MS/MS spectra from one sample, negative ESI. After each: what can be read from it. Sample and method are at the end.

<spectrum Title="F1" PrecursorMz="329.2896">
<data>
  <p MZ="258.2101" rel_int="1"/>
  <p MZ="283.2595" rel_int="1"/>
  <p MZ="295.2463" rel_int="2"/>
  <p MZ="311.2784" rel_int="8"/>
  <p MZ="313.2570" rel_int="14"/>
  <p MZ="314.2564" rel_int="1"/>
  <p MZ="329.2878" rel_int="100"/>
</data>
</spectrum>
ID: Tentative composition C19H38NO3-. What was isolated is the M+1 isotope of that ion. It comes off at 10.6 min.

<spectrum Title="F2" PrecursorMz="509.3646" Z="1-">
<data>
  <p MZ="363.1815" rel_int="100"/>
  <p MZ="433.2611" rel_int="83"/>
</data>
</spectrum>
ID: Tentative composition C33H49O4-. A better scan would help confirm this. Much of the strong signal is not assigned to this ion. It comes off at 10.6 min.

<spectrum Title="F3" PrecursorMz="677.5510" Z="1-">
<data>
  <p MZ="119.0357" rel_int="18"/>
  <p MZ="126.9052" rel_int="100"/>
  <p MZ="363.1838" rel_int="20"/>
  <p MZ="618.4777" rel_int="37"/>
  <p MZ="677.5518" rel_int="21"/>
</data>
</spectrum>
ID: Reads as inorganic or metal-containing ion. A better scan would help confirm this. (p = 0.78). It comes off at 10.6 min.

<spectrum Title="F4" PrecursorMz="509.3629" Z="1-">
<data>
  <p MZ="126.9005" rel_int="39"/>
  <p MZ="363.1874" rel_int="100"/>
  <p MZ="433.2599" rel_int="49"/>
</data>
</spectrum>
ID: Tentative composition C27H54ClO6-. This ion alone may not settle the call. Much of the strong signal is not assigned to this ion. It comes off at 10.6 min.

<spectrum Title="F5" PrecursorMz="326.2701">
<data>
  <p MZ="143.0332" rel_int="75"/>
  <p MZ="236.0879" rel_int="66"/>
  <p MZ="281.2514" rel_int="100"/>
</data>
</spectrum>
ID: Composition C19H36NO3-; not identified further. A better scan would help confirm this. Much of the strong signal is not assigned to this ion. It comes off at 10.6 min.

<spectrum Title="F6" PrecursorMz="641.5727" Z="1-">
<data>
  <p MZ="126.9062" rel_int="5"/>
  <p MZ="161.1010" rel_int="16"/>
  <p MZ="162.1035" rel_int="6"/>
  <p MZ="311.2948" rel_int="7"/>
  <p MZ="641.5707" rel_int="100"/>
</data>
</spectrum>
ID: Tentative composition C39H77O6-. A better scan would help confirm this. It comes off at 10.7 min.

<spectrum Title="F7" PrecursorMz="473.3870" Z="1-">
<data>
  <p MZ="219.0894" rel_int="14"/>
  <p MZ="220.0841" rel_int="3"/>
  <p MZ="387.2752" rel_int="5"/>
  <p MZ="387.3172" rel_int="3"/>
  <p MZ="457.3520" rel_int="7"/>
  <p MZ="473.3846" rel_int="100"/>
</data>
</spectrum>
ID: Tentative composition C27H53O6-. A better scan would help confirm this. It comes off at 10.7 min.

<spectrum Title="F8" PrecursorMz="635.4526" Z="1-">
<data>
  <p MZ="119.0344" rel_int="90" ann="C4H7O4-"/>
  <p MZ="179.0571" rel_int="88" ann="C6H11O6-"/>
  <p MZ="575.4307" rel_int="100" ann="C35H59O6-"/>
</data>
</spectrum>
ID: [M+CH3COO]- of C35H60O6; a weak lead is Daucosterol, CCC(CCC(C)C1CCC2C3CC=C4CC(OC5OC(CO)C(O)C(O)C5O)CCC4(C)C3CCC12C)C(C)C or something close to it. Likely class: Steroids and steroid derivatives. (p = 0.51). It comes off at 10.8 min.
Candidates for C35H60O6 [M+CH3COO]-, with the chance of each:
- Daucosterol, CCC(CCC(C)C1CCC2C3CC=C4CC(OC5OC(CO)C(O)C(O)C5O)CCC4(C)C3CCC12C)C(C)C, p=51%
- CCC(CCC(C)C1CCC2C1CCC1C3(C)CCC(OC4OC(CO)C(O)C(O)C4O)CC3=CCC21C)C(C)C, p=4%
- CCC(CCC(C)C1CCC2C3CC=C4CC(OC5OC(CO)C(O)C(O)C5O)CCC4(C)C3CC(C)C12)C(C)C, p=4%
- something else, p=41%

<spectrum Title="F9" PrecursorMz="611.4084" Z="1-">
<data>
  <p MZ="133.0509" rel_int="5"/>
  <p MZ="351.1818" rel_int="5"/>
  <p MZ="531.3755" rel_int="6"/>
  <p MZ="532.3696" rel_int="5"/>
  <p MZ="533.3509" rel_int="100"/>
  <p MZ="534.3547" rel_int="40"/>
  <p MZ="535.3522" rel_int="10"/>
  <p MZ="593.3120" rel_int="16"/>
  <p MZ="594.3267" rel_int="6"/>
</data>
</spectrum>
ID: Tentative composition C35H60ClO6-. This ion alone may not settle the call. Much of the strong signal is not assigned to this ion. It comes off at 10.8 min.

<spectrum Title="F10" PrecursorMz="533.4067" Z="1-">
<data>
  <p MZ="219.0880" rel_int="1"/>
  <p MZ="387.2740" rel_int="1"/>
  <p MZ="457.3537" rel_int="1"/>
  <p MZ="473.3855" rel_int="100" ann="C27H53O6-"/>
  <p MZ="474.3880" rel_int="36"/>
  <p MZ="475.3852" rel_int="8"/>
</data>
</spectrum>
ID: Tentative composition C29H57O8-. This ion alone may not settle the call. (p = 0.77). It comes off at 10.8 min.

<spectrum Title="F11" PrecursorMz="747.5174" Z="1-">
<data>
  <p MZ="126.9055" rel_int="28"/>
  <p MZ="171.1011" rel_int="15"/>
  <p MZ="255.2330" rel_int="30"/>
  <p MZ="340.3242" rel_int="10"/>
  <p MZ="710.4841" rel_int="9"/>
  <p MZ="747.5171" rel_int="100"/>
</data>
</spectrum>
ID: Composition C40H76O10P-; not identified further. A better scan would help confirm this. It comes off at 10.8 min.

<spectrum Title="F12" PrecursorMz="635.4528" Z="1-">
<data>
  <p MZ="101.0236" rel_int="13" ann="C4H5O3-"/>
  <p MZ="113.0232" rel_int="30"/>
  <p MZ="119.0350" rel_int="71" ann="C4H7O4-"/>
  <p MZ="143.0350" rel_int="19" ann="C6H7O4-"/>
  <p MZ="149.0466" rel_int="12" ann="C5H9O5-"/>
  <p MZ="161.0455" rel_int="69" ann="C6H9O5-"/>
  <p MZ="179.0564" rel_int="100" ann="C6H11O6-"/>
  <p MZ="575.4324" rel_int="35" ann="C35H59O6-"/>
  <p MZ="576.4382" rel_int="14"/>
  <p MZ="635.4556" rel_int="23" ann="C37H63O8- precursor"/>
</data>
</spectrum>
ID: Likely Daucosterol, CCC(CCC(C)C1CCC2C3CC=C4CC(OC5OC(CO)C(O)C(O)C5O)CCC4(C)C3CCC12C)C(C)C or a close isomer (C35H60O6, [M+CH3COO]-). (p = 0.70). It comes off at 10.8 min.
Candidates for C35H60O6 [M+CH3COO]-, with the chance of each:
- Daucosterol, CCC(CCC(C)C1CCC2C3CC=C4CC(OC5OC(CO)C(O)C(O)C5O)CCC4(C)C3CCC12C)C(C)C, p=38%
- CCC(CCC(C)C1CCC2C3CC=C4CC(OC5OC(CO)C(O)C(O)C5O)CCC4(C)C3CC(C)C12)C(C)C, p=4%
- CCC(CCC(C)C1CCC2(C)C3CC=C4CC(OC5OC(CO)C(O)C(O)C5O)CCC4C3CCC12C)C(C)C, p=3%
- something else, p=55%

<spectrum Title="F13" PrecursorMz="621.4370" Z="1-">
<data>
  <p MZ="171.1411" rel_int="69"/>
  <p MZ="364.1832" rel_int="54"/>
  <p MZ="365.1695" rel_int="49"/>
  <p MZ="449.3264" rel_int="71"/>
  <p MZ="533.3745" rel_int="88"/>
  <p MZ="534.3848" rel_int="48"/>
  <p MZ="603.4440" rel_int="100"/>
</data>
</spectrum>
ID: Tentative composition C36H61O8-. A better scan would help confirm this. Much of the strong signal is not assigned to this ion. It comes off at 10.8 min.

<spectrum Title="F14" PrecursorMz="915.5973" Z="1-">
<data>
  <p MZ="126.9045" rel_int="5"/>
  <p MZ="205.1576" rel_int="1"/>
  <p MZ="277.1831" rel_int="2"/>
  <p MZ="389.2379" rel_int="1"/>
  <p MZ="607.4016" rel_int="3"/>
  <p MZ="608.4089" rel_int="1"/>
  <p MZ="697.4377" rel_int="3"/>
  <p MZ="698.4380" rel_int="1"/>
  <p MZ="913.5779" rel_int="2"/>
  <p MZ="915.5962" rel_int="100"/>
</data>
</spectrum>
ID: Tentative composition C56H83O10-. A better scan would help confirm this. It comes off at 11.0 min.

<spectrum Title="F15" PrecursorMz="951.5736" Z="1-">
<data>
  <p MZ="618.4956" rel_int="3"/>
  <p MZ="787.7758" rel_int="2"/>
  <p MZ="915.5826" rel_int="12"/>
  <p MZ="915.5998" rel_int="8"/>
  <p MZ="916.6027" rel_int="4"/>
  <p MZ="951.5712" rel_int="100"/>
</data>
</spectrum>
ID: Tentative composition C56H84ClO10-. This ion alone may not settle the call. It comes off at 11.0 min.

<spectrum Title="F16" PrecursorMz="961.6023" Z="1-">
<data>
  <p MZ="915.5956" rel_int="100" ann="C49H88O13P-"/>
  <p MZ="916.2032" rel_int="2"/>
  <p MZ="916.5999" rel_int="65"/>
  <p MZ="916.9951" rel_int="2"/>
  <p MZ="917.6087" rel_int="12"/>
</data>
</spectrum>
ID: Tentative composition C50H90O15P-. (p = 0.59). It comes off at 11.0 min.

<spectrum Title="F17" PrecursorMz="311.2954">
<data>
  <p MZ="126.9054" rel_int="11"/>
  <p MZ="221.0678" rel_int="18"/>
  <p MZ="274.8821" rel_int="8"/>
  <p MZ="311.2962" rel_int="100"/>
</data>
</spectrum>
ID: Composition C20H39O2-; not identified further. A better scan would help confirm this. It comes off at 11.1 min.

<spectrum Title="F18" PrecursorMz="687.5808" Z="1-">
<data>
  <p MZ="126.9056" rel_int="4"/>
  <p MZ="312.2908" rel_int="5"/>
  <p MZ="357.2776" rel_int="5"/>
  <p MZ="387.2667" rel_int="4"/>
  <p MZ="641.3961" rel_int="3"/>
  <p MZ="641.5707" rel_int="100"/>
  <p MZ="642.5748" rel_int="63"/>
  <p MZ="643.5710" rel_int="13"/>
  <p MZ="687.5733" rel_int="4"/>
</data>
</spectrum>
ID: Reads as inorganic or metal-containing ion. (p = 0.80). It comes off at 11.1 min.

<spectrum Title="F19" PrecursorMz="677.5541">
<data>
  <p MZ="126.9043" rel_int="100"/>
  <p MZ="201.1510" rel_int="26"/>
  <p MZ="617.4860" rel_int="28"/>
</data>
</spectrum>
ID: Reads as inorganic or metal-containing ion. A better scan would help confirm this. (p = 0.78). It comes off at 11.1 min.

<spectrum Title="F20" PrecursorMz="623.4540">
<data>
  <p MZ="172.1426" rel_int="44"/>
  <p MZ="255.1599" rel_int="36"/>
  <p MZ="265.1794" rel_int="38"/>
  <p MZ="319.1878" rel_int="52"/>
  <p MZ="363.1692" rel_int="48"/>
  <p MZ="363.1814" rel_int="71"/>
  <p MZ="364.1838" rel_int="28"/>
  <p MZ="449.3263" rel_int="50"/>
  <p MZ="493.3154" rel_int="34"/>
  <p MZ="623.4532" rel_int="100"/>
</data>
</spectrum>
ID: Tentative composition C36H63O8-. A better scan would help confirm this. It comes off at 11.1 min.

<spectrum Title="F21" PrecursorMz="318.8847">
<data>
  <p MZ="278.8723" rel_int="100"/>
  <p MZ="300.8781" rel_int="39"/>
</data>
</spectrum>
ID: Reads as inorganic or metal-containing ion. A better scan would help confirm this. (p = 0.78). It comes off at 11.6 min.

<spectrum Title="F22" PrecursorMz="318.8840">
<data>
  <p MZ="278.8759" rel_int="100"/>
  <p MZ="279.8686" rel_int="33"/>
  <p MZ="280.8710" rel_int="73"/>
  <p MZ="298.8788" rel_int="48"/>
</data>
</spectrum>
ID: Reads as inorganic or metal-containing ion. (p = 0.80). It comes off at 11.6 min.

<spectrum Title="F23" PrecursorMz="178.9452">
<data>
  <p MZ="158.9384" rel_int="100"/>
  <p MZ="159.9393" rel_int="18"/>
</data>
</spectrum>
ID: Reads as inorganic or metal-containing ion. (p = 0.80). It comes off at 11.6 min.

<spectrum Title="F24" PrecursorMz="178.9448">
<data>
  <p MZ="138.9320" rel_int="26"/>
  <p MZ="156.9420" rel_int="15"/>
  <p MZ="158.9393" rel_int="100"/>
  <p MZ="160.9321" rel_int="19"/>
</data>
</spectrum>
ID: Reads as inorganic or metal-containing ion. A better scan would help confirm this. (p = 0.78). It comes off at 11.7 min.

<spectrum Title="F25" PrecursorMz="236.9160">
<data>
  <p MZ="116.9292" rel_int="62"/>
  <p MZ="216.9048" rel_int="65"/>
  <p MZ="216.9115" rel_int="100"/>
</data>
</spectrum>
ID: Reads as inorganic or metal-containing ion. A better scan would help confirm this. (p = 0.78). It comes off at 11.8 min.

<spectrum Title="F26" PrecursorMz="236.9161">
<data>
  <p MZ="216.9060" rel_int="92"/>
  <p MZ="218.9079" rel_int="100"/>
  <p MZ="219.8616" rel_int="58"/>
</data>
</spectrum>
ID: Reads as inorganic or metal-containing ion. (p = 0.80). It comes off at 11.8 min.

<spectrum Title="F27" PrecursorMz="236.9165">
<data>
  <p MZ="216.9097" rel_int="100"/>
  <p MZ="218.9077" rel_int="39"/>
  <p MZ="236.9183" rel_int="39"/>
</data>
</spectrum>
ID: Reads as inorganic or metal-containing ion. A better scan would help confirm this. (p = 0.78). It comes off at 11.8 min.

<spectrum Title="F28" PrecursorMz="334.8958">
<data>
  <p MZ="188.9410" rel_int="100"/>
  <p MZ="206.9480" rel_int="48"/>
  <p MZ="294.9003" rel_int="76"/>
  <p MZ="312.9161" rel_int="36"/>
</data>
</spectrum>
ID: Reads as inorganic or metal-containing ion. (p = 0.80). It comes off at 12.0 min.

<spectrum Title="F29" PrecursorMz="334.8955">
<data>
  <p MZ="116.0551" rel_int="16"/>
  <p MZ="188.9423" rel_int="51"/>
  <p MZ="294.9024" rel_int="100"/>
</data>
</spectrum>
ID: Reads as inorganic or metal-containing ion. A better scan would help confirm this. (p = 0.61). It comes off at 12.1 min.

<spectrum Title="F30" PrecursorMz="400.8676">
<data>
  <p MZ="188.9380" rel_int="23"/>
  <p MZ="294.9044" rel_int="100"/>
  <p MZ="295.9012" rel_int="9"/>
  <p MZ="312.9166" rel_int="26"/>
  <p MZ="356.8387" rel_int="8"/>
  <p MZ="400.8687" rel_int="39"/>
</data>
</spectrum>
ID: Reads as inorganic or metal-containing ion. (p = 0.80). It comes off at 12.1 min.

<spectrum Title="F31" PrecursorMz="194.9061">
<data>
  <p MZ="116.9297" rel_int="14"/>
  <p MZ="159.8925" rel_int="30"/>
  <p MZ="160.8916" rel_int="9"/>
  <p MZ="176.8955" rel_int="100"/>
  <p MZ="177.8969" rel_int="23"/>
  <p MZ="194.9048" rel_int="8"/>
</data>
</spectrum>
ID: Reads as inorganic or metal-containing ion. (p = 0.80). It comes off at 12.1 min.

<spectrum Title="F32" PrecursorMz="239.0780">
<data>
  <p MZ="134.9595" rel_int="12"/>
  <p MZ="221.0676" rel_int="100" ann="C8H13O7-"/>
  <p MZ="222.0669" rel_int="17"/>
</data>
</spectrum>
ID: C8H15O8-; most likely C8H16O8 as [M-H]-. No structure assigned. A better scan would help confirm this. (p = 0.78). It comes off at 13.6 min.

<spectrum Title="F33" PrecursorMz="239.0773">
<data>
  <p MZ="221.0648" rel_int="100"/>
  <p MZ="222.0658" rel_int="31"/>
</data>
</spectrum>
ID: Composition C8H15O8-; not identified further. A better scan would help confirm this. It comes off at 13.6 min.

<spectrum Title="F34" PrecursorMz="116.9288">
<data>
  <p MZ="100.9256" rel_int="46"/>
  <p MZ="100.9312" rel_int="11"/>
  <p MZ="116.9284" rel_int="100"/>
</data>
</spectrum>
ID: Reads as inorganic or metal-containing ion. A better scan would help confirm this. (p = 0.78). It comes off at 13.7 min.

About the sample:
Species: Asparagopsis taxiformis
Acquired on: Bruker timsTOF
Study design: Seasonal survey of the red alga Asparagopsis taxiformis at Mediterranean sites, linking metabolite profiles to season and seawater temperature. Extracts of gametophytes were separated into crude and vacuum liquid chromatography fractions and profiled by LC-MS/MS.
Sample metadata: material: gametophyte thalli; sampling year: 2021; time: Summer; site: Shikmona
Title: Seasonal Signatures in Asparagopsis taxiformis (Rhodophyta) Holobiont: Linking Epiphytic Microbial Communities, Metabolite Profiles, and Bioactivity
